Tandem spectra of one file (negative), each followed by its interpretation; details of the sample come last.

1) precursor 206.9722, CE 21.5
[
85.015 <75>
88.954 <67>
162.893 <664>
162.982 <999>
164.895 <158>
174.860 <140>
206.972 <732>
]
Likely inorganic or metal-containing ion. Observed at 40.9 min.

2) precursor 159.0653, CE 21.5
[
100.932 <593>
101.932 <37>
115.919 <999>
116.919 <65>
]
Likely inorganic or metal-containing ion. The spectrum may be mixed. Observed at 40.9 min.

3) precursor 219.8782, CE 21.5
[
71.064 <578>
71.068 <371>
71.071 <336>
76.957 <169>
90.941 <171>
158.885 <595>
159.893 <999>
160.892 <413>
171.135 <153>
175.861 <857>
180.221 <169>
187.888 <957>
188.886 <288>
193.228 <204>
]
Likely inorganic or metal-containing ion. Observed at 40.9 min.

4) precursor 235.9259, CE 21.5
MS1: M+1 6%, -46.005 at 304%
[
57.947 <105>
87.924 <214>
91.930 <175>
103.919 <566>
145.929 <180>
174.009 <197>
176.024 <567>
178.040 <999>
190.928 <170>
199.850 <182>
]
Likely inorganic or metal-containing ion. Observed at 40.9 min.

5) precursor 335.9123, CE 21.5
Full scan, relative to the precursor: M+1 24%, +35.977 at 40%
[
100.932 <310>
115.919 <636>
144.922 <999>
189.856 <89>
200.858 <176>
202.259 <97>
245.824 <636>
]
Likely inorganic or metal-containing ion. Observed at 41.0 min.

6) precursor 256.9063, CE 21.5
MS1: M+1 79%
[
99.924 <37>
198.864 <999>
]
Likely inorganic or metal-containing ion. A better scan would help confirm this. Observed at 41.0 min.

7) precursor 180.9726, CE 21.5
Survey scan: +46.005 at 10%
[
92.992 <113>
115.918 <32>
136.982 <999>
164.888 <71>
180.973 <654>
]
Likely inorganic or metal-containing ion. Observed at 41.0 min.

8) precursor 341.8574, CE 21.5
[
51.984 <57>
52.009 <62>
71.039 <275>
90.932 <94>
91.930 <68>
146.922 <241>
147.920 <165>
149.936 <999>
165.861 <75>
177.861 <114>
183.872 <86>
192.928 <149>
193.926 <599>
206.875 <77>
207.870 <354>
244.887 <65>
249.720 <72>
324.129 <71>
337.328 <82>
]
Likely inorganic or metal-containing ion. Observed at 41.0 min.

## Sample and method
Source: Solanum lycopersicum
MS platform: Thermo Q Exactive Plus Orbitrap
Preparation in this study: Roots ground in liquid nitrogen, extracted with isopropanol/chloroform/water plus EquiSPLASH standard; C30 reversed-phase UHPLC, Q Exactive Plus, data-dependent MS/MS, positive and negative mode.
Run details: method: C30 reversed phase, negative mode; material: roots; strain: Moneymaker; treatment: hypoxia (48 h waterlogging); extract: isopropanol/chloroform/methanol lipid extraction
Title: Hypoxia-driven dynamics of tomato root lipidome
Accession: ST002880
